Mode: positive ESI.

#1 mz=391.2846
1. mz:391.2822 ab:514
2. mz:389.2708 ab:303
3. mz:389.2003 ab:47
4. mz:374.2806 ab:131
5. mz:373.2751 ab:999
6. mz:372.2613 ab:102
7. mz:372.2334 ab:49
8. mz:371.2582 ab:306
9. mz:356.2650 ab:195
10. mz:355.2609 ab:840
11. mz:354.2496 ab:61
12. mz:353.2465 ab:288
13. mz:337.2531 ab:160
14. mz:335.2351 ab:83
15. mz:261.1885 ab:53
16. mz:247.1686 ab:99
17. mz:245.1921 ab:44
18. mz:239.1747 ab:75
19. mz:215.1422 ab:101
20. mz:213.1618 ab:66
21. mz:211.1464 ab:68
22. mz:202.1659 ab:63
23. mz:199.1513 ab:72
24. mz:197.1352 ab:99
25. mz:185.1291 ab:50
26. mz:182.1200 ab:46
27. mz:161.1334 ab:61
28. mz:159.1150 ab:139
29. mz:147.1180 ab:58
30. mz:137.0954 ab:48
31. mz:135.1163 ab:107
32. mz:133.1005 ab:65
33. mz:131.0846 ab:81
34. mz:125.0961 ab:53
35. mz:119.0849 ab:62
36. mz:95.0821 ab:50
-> The ion is C24H39O4+. Observed at 5.4 min.

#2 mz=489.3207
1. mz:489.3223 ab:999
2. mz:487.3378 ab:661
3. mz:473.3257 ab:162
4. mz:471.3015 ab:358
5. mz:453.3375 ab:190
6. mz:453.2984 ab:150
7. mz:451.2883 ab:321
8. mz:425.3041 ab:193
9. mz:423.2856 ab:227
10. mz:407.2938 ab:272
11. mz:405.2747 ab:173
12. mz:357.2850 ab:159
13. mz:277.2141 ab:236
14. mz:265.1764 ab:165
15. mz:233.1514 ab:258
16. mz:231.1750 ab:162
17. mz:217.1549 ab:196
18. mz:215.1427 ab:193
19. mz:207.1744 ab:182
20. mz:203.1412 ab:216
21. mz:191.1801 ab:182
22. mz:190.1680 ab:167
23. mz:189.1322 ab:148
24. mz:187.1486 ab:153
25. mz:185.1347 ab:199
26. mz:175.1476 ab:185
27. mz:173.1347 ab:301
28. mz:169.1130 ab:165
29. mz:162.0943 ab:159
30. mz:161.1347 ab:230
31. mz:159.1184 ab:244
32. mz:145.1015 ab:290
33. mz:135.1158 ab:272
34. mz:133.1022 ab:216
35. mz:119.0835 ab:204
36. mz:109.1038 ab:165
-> Tentative composition C29H45O6+. Observed at 5.5 min.

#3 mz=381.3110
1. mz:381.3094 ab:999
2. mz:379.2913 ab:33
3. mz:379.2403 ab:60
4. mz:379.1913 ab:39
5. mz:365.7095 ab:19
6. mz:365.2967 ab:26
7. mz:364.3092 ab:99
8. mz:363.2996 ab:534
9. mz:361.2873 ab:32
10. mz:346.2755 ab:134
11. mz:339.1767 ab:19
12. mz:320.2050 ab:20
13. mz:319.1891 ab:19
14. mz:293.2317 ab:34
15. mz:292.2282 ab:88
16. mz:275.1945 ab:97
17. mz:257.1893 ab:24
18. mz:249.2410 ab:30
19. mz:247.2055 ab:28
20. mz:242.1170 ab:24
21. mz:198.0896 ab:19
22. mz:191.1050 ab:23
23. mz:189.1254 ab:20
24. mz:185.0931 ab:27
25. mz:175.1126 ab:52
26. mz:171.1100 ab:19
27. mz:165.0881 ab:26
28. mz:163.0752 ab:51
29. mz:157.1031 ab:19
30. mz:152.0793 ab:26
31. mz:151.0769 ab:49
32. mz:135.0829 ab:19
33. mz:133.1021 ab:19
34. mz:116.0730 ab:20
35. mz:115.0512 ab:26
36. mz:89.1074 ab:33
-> Tentative composition C22H41N2O3+. A better scan would help confirm this. Estimated probability 0.86. Observed at 5.4 min.
Assigned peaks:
  89.1074: C4H13N2+
  163.0752: C10H11O2+
  247.2055: C17H27O+
  363.2996: C22H39N2O2+ (H2O lost)
  364.3092: C22H40N2O2+•
  381.3094: C22H41N2O3+ precursor

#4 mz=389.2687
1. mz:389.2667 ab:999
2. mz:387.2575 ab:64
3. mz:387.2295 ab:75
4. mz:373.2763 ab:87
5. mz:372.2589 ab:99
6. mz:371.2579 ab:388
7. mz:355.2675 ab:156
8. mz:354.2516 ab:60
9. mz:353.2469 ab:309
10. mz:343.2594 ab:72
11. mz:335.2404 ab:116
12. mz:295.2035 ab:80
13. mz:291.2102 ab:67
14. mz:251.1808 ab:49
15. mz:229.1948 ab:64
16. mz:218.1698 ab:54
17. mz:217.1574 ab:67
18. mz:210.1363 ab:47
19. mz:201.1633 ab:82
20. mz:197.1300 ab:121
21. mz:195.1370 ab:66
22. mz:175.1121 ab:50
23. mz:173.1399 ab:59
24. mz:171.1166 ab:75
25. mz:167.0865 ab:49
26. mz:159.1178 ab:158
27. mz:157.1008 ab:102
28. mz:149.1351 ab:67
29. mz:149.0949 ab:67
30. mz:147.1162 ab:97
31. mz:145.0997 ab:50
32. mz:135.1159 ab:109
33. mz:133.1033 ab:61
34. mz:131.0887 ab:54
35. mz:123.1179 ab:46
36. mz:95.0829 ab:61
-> The ion is C24H37O4+. Observed at 5.5 min.

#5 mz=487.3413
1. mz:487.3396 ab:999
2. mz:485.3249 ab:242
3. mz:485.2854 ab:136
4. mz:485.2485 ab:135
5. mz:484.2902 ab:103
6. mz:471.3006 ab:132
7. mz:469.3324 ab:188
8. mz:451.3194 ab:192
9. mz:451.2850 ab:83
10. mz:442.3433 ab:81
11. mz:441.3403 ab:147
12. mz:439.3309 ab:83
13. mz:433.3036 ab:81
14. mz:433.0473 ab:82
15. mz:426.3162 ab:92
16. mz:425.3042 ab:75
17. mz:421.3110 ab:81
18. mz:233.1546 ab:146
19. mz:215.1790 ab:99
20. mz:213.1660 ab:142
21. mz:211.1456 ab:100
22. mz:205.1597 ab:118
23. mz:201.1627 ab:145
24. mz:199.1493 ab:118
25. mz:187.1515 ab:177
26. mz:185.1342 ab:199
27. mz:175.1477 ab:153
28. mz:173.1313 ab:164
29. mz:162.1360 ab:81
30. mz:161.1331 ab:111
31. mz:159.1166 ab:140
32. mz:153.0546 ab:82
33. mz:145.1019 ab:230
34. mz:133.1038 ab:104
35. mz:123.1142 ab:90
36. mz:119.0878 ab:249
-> The ion is C30H47O5+. Observed at 5.4 min.

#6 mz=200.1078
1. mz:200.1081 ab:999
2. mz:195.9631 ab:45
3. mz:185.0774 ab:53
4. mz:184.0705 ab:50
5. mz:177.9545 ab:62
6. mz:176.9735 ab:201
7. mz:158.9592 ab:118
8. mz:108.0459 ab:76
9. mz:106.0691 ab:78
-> Tentative composition C13H14NO+. A better scan would help confirm this. Observed at 5.4 min.

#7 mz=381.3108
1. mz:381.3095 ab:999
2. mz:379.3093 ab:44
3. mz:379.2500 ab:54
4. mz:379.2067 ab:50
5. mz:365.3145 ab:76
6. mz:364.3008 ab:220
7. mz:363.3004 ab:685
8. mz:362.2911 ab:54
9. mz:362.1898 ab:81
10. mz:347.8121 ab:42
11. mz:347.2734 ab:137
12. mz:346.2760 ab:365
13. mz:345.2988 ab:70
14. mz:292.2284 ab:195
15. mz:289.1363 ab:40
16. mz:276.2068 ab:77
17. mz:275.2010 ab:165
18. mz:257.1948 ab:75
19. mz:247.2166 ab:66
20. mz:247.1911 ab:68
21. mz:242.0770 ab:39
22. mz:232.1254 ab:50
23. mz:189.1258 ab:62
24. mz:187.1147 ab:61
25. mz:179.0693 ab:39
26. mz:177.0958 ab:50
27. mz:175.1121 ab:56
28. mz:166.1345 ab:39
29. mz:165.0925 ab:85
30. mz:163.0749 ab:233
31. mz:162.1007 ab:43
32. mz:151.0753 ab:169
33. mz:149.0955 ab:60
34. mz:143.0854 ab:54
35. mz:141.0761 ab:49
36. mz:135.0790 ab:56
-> Tentative composition C22H41N2O3+. Observed at 5.5 min.

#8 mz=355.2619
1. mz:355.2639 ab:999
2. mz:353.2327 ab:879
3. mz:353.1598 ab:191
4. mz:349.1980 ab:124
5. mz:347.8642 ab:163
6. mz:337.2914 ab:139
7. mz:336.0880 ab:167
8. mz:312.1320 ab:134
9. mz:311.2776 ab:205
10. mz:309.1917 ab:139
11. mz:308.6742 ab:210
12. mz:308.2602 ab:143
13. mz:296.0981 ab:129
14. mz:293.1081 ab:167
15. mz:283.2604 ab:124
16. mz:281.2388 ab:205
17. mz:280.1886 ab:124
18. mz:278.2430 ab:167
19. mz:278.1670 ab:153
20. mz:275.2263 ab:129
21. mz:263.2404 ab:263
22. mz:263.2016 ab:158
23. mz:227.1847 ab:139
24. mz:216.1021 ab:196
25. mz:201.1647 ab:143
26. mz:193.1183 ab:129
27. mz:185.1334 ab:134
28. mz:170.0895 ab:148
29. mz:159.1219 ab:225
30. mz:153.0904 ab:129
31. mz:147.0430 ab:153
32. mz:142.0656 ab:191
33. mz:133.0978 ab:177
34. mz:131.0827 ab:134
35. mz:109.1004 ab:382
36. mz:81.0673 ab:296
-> The ion is C24H35O2+. A better scan would help confirm this. Much of the strong signal is not assigned to this ion. Observed at 5.4 min.

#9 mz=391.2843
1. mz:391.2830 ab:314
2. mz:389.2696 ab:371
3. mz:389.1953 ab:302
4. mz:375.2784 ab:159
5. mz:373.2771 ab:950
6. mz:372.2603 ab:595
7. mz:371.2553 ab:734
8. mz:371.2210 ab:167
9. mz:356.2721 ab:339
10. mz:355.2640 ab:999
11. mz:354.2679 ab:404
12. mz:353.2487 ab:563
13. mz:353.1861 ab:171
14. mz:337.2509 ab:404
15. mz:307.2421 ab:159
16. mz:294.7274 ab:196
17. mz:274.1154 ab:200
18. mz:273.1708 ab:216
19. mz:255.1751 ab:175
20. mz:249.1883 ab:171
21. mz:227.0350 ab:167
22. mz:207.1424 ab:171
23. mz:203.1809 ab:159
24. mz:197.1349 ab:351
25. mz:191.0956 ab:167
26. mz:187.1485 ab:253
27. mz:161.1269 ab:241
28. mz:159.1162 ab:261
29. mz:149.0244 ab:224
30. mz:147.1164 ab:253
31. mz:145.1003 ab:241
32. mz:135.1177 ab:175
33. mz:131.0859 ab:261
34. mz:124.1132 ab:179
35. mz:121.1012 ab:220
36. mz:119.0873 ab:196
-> The ion is C24H39O4+. Observed at 5.4 min.

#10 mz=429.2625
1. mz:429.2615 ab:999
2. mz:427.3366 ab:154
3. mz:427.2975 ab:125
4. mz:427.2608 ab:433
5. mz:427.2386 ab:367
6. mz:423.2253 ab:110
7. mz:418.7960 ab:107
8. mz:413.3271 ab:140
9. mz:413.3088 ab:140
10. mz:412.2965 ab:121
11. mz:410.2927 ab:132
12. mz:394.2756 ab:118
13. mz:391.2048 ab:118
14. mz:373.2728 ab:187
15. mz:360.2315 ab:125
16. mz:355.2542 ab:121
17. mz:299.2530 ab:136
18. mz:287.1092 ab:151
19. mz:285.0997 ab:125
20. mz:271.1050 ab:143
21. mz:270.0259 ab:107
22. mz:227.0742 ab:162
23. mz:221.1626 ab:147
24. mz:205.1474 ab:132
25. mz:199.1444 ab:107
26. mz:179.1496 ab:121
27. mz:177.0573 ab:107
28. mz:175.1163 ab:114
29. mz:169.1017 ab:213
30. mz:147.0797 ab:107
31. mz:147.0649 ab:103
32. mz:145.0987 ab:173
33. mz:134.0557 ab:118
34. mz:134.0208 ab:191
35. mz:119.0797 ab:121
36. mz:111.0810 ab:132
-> Tentative composition C24H38NaO5+. A better scan would help confirm this. Much of the strong signal is not assigned to this ion. Observed at 5.4 min.

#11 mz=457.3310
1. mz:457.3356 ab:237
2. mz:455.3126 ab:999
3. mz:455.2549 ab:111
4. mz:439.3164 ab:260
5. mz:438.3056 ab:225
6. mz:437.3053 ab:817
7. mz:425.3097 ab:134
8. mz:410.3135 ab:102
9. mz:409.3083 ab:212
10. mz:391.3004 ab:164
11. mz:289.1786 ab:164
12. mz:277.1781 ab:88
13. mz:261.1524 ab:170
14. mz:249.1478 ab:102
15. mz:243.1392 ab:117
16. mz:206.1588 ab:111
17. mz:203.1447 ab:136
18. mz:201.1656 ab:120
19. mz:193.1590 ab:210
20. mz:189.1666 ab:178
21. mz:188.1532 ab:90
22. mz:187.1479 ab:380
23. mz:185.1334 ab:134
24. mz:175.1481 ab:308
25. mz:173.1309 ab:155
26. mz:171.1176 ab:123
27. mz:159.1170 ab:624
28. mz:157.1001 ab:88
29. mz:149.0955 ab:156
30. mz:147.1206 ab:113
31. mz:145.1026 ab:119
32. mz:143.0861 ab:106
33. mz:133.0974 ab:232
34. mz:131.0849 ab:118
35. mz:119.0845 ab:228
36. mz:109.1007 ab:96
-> Ion C29H45O4+, likely [M+H]+ of C29H44O4; structure open. Observed at 5.5 min.

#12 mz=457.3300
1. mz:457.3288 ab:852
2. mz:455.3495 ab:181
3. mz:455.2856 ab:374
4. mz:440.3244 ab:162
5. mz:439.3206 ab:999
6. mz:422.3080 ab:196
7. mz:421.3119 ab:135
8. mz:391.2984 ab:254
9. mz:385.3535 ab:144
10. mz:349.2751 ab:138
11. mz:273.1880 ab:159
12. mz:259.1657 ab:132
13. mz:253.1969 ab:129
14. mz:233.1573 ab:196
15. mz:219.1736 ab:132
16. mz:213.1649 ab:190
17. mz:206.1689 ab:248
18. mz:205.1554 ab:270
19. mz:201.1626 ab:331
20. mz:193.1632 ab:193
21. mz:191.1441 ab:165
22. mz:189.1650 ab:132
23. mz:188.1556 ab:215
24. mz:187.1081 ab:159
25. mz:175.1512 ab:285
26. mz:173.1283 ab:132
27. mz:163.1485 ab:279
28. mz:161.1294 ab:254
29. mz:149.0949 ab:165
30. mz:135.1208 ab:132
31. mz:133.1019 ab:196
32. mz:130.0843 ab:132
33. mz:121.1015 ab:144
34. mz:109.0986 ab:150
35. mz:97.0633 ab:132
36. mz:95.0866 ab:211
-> Tentative composition C29H45O4+. Observed at 5.4 min.

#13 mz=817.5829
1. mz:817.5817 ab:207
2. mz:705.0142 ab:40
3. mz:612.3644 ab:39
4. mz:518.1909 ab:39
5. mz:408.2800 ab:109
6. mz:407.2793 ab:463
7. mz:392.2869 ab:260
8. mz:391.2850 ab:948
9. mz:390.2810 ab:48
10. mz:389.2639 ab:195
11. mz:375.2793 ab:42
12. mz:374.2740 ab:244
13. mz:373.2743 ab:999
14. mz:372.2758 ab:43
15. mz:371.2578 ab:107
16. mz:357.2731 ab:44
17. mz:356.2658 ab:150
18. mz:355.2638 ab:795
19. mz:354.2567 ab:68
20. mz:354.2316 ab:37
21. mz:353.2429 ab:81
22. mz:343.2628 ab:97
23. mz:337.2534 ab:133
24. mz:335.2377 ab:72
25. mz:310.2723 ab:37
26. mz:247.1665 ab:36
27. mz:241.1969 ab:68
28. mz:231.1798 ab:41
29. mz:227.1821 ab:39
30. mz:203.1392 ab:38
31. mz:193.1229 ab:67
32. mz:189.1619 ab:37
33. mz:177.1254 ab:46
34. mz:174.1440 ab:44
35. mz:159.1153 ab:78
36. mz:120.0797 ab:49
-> Tentative composition C48H81O10+. Estimated probability 0.88. Observed at 5.4 min.
Assigned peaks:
  193.1229: C12H17O2+
  343.2628: C23H35O2+
  355.2638: C24H35O2+
  371.2578: C24H35O3+
  373.2743: C24H37O3+
  391.2850: C24H39O4+
  407.2793: C24H39O5+
  817.5817: C48H81O10+ precursor

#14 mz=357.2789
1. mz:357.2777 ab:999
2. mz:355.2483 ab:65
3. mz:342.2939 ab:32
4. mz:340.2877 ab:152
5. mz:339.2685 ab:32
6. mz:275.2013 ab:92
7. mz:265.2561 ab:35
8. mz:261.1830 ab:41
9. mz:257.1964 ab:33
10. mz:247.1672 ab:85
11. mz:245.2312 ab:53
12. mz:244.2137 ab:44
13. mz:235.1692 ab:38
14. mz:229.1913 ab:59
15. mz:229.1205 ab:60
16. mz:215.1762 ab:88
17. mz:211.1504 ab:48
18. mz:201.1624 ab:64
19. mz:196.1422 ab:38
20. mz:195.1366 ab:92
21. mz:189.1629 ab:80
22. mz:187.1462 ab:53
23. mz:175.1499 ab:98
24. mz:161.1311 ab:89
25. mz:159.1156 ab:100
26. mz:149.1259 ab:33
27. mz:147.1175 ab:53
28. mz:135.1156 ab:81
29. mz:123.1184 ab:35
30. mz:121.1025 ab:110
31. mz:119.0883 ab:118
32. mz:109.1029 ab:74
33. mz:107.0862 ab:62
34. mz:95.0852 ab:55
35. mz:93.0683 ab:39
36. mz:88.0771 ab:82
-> The ion is C24H37O2+. Observed at 5.5 min.

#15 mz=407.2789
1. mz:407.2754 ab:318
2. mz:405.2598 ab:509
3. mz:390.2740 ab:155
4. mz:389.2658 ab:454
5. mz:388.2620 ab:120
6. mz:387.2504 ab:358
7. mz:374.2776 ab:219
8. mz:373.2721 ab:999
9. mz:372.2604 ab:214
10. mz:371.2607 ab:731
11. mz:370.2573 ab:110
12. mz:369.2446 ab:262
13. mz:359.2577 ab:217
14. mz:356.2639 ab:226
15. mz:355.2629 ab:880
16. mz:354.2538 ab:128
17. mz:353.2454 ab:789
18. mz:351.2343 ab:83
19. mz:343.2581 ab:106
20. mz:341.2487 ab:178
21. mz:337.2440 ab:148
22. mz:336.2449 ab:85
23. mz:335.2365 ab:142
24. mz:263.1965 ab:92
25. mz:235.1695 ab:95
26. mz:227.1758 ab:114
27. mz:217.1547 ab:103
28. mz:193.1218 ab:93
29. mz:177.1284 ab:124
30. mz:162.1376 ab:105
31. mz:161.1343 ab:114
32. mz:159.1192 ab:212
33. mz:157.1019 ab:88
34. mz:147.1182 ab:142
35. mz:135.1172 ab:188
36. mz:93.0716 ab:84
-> The ion is C24H39O5+. A better scan would help confirm this. Observed at 5.4 min.

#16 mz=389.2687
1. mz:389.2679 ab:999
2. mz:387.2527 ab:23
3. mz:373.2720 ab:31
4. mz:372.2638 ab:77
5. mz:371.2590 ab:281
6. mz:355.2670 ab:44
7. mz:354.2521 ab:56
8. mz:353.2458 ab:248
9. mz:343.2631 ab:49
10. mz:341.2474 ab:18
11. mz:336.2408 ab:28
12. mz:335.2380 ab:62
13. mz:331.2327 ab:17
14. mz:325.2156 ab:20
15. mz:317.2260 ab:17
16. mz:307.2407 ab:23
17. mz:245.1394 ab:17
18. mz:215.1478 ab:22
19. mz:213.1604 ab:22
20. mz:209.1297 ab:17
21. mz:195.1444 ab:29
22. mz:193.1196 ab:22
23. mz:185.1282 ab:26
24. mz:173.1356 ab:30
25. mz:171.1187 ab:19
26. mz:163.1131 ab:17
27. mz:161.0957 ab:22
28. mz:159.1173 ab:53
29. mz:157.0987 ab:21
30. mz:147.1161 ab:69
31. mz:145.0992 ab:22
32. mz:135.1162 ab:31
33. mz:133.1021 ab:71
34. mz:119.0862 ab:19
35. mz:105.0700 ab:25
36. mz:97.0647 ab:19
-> The ion is C24H37O4+. Observed at 5.5 min.

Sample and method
Sample origin: Mus musculus
Mass spectrometer: maXis
Preparation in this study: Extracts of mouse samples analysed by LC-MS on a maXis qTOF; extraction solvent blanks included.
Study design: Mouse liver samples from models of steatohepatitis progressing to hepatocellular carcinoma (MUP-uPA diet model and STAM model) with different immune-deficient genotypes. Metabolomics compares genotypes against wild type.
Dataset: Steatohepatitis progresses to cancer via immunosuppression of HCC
